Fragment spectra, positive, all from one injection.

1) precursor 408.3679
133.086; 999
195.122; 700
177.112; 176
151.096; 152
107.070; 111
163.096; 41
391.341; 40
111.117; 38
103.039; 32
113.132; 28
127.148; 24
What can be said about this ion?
By mass alone: 151.096 C6H15O4+, 133.086 C6H13O3+, 107.070 C4H11O3+. No formula scored well. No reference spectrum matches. Eluted at 383 s.

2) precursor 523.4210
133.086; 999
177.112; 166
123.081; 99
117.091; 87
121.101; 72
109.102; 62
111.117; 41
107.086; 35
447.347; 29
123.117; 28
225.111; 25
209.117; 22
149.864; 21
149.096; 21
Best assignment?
By mass alone: 133.086 C6H13O3+, 123.081 C8H11O+, 117.091 C6H13O2+, 109.102 C8H13+. No formula scored well. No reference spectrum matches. Eluted at 383 s.

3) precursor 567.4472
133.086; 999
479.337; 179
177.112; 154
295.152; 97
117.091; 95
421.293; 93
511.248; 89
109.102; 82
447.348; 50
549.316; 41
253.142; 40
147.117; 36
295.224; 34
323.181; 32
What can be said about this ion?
By mass alone: 133.086 C6H13O3+, 117.091 C6H13O2+. No formula scored well. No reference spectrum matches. Eluted at 383 s.

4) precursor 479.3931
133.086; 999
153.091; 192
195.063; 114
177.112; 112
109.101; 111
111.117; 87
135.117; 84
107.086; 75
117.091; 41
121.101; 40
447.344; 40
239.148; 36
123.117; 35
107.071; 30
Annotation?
By mass alone: 135.117 C10H15+, 133.086 C6H13O3+, 111.117 C8H15+, 109.101 C8H13+, 107.086 C8H11+. No formula scored well. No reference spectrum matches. Eluted at 384 s.

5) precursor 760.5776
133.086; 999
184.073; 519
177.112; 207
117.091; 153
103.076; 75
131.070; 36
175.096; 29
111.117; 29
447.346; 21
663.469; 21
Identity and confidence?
By mass alone: 133.086 C6H13O3+, 117.091 C6H13O2+, 103.076 C5H11O2+. No formula scored well. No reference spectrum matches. Eluted at 384 s.

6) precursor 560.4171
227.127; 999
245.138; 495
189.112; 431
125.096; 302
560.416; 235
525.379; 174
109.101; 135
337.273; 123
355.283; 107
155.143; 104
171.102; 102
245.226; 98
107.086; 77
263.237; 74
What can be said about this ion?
By mass alone: 171.102 C9H15O3+, 155.143 C10H19O+, 125.096 C8H13O+, 109.101 C8H13+, 107.086 C8H11+. No formula scored well. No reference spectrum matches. Eluted at 386 s.

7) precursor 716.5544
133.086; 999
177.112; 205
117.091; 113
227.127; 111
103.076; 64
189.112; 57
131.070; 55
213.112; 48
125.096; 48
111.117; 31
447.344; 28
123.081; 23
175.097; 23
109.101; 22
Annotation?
By mass alone: 133.086 C6H13O3+, 131.070 C6H11O3+, 117.091 C6H13O2+, 103.076 C5H11O2+. No formula scored well. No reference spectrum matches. Eluted at 386 s.

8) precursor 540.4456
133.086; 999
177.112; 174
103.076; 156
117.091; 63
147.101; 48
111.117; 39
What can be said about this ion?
By mass alone: 133.086 C6H13O3+, 117.091 C6H13O2+, 103.076 C5H11O2+. No formula scored well. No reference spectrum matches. Eluted at 387 s.

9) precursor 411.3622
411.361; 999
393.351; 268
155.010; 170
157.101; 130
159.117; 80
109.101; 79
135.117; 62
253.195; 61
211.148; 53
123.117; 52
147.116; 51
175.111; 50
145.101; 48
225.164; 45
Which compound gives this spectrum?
By mass alone: 159.117 C12H15+, 157.101 C12H13+, 147.116 C11H15+, 145.101 C11H13+, 135.117 C10H15+, 123.117 C9H15+, 109.101 C8H13+. No formula scored well. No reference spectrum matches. Eluted at 387 s.

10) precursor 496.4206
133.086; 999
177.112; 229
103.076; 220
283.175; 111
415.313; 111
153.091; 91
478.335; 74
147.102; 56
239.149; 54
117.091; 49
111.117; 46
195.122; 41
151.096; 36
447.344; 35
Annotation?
By mass alone: 147.102 C7H15O3+, 133.086 C6H13O3+, 103.076 C5H11O2+. No formula scored well. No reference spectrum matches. Eluted at 388 s.

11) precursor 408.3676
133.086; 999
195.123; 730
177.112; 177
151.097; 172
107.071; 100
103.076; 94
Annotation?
By mass alone: 151.097 C6H15O4+, 133.086 C6H13O3+, 103.076 C5H11O2+. No formula scored well. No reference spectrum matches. Eluted at 389 s.

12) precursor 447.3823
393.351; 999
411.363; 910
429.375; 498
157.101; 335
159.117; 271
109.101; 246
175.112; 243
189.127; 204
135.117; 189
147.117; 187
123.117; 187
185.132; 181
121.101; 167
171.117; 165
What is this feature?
By mass alone: 171.117 C13H15+, 159.117 C12H15+, 157.101 C12H13+, 147.117 C11H15+, 135.117 C10H15+, 123.117 C9H15+, 109.101 C8H13+. No formula scored well. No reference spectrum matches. Eluted at 389 s.

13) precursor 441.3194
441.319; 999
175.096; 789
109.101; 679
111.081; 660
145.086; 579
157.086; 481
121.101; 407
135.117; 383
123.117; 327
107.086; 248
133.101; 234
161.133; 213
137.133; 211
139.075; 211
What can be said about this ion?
By mass alone: 161.133 C12H17+, 157.086 C8H13O3+, 145.086 C7H13O3+, 137.133 C10H17+, 135.117 C10H15+, 133.101 C10H13+, 123.117 C9H15+, 111.081 C7H11O+, 109.101 C8H13+, 107.086 C8H11+. No formula scored well. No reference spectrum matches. Eluted at 389 s.

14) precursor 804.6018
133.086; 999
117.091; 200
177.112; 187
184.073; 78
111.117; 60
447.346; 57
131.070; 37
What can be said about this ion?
By mass alone: 133.086 C6H13O3+, 117.091 C6H13O2+, 111.117 C8H15+. No formula scored well. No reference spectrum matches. Eluted at 389 s.

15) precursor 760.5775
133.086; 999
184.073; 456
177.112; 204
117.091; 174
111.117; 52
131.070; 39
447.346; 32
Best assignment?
By mass alone: 133.086 C6H13O3+, 117.091 C6H13O2+, 111.117 C8H15+. No formula scored well. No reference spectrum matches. Eluted at 390 s.

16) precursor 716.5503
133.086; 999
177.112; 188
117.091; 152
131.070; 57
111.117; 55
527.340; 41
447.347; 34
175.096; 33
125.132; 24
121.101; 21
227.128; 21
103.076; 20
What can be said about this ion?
By mass alone: 133.086 C6H13O3+, 131.070 C6H11O3+, 117.091 C6H13O2+, 111.117 C8H15+. No formula scored well. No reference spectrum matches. Eluted at 392 s.

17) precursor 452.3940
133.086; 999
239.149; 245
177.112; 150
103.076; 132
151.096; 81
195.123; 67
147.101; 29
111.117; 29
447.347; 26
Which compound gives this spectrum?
By mass alone: 151.096 C6H15O4+, 133.086 C6H13O3+, 103.076 C5H11O2+. No formula scored well. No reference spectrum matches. Eluted at 392 s.

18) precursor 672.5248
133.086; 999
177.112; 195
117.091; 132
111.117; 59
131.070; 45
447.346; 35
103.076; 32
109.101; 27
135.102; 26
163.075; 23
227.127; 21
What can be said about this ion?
By mass alone: 133.086 C6H13O3+, 117.091 C6H13O2+, 111.117 C8H15+. No formula scored well. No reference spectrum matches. Eluted at 393 s.

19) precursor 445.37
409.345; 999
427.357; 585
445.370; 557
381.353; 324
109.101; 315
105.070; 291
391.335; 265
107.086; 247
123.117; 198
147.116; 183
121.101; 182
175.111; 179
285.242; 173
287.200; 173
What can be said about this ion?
By mass alone: 147.116 C11H15+, 123.117 C9H15+, 109.101 C8H13+, 107.086 C8H11+, 105.070 C8H9+. No formula scored well. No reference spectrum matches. Eluted at 394 s.

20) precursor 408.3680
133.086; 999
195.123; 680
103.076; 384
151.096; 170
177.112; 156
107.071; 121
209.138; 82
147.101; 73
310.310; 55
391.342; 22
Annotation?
By mass alone: 151.096 C6H15O4+, 147.101 C7H15O3+, 133.086 C6H13O3+, 107.071 C4H11O3+, 103.076 C5H11O2+. No formula scored well. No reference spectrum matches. Eluted at 394 s.

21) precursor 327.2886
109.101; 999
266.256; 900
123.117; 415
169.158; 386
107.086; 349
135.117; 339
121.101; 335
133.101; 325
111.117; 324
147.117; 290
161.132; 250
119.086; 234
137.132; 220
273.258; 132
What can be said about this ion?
By mass alone: 169.158 C11H21O+, 137.132 C10H17+, 123.117 C9H15+, 119.086 C9H11+, 111.117 C8H15+, 109.101 C8H13+, 107.086 C8H11+. No formula scored well. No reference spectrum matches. Eluted at 396 s.

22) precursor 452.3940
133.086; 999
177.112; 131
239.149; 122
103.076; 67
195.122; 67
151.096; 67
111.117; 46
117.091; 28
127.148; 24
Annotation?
By mass alone: 151.096 C6H15O4+, 133.086 C6H13O3+, 103.076 C5H11O2+. No formula scored well. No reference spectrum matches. Eluted at 397 s.

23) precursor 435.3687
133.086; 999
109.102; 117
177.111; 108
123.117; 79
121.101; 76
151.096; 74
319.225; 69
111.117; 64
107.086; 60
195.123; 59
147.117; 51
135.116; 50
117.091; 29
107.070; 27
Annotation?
By mass alone: 151.096 C6H15O4+, 147.117 C11H15+, 135.116 C10H15+, 133.086 C6H13O3+, 123.117 C9H15+, 111.117 C8H15+, 107.086 C8H11+. No formula scored well. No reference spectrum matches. Eluted at 398 s.

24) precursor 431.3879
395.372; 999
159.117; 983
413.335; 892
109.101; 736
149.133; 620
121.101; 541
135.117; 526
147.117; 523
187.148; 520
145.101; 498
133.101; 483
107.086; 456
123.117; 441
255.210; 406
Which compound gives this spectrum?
By mass alone: 159.117 C12H15+, 149.133 C11H17+, 147.117 C11H15+, 145.101 C11H13+, 135.117 C10H15+, 133.101 C10H13+, 123.117 C9H15+, 109.101 C8H13+, 107.086 C8H11+. No formula scored well. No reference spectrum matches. Eluted at 400 s.

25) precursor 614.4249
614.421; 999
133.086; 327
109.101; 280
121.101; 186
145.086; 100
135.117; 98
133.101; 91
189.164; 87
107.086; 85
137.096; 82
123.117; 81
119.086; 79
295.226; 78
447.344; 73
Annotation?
By mass alone: 145.086 C7H13O3+, 137.096 C9H13O+, 135.117 C10H15+, 133.101 C10H13+, 133.086 C6H13O3+, 123.117 C9H15+, 119.086 C9H11+, 109.101 C8H13+, 107.086 C8H11+. No formula scored well. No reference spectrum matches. Eluted at 402 s.

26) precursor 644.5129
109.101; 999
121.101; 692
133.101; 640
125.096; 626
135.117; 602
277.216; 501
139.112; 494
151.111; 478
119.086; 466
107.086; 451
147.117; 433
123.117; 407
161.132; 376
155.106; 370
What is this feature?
By mass alone: 161.132 C12H17+, 155.106 C9H15O2+, 151.111 C10H15O+, 147.117 C11H15+, 139.112 C9H15O+, 135.117 C10H15+, 133.101 C10H13+, 125.096 C8H13O+, 123.117 C9H15+, 119.086 C9H11+, 109.101 C8H13+, 107.086 C8H11+. No formula scored well. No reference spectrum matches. Eluted at 403 s.

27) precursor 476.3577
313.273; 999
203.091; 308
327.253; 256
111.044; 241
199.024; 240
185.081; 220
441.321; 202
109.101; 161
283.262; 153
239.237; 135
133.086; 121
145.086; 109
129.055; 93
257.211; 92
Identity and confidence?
By mass alone: 145.086 C7H13O3+, 133.086 C6H13O3+, 129.055 C6H9O3+, 111.044 C6H7O2+, 109.101 C8H13+. No formula scored well. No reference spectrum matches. Eluted at 403 s.

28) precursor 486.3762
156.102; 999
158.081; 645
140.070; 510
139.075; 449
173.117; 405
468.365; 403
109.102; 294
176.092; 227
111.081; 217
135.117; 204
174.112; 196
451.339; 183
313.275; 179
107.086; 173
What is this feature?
By mass alone: 173.117 C9H17O3+, 158.081 C7H12NO3+, 156.102 C8H14NO2+, 140.070 C7H10NO2+, 139.075 C8H11O2+, 135.117 C10H15+, 111.081 C7H11O+, 109.102 C8H13+, 107.086 C8H11+. No formula scored well. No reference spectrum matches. Eluted at 403 s.

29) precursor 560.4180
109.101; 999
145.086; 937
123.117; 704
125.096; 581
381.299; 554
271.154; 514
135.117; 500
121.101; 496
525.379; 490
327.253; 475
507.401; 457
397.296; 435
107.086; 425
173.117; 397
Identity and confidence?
By mass alone: 173.117 C9H17O3+, 145.086 C7H13O3+, 135.117 C10H15+, 125.096 C8H13O+, 123.117 C9H15+, 109.101 C8H13+, 107.086 C8H11+. No formula scored well. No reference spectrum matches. Eluted at 404 s.

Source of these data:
Listed for the study as a whole: Homo sapiens, Felis catus
Acquired on: qExactive
Sample: method: C18 reversed phase, positive mode, QExactive, data-dependent MS/MS; extract: 70% methanol swab extract
Project: Fermentation Festival Samples GNPS
Repository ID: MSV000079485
